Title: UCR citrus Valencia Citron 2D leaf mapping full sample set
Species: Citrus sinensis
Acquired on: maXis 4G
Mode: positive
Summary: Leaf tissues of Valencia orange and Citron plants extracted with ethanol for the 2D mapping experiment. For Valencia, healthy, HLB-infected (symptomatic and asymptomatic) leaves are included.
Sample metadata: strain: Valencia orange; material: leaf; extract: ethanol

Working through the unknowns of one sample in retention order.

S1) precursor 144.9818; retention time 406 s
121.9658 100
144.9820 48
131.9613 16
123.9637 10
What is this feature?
Reads as inorganic or metal-containing ion.

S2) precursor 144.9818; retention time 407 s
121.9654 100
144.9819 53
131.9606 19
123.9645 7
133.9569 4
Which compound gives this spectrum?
Reads as inorganic or metal-containing ion.

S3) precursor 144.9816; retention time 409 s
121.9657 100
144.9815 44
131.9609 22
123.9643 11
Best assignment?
Reads as inorganic or metal-containing ion.

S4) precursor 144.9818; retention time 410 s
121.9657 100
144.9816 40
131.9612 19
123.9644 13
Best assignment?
Reads as inorganic or metal-containing ion.

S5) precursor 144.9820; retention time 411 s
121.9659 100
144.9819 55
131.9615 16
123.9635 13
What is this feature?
Reads as inorganic or metal-containing ion.

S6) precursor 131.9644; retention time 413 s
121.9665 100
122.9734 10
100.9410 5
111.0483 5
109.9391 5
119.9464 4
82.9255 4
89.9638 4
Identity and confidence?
Reads as inorganic or metal-containing ion. A better scan would help confirm this.

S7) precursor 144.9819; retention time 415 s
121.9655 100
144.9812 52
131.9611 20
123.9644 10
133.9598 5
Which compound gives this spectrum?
Reads as inorganic or metal-containing ion.

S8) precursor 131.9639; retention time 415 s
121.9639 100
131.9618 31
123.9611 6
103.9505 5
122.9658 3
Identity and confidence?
Reads as inorganic or metal-containing ion. A better scan would help confirm this.
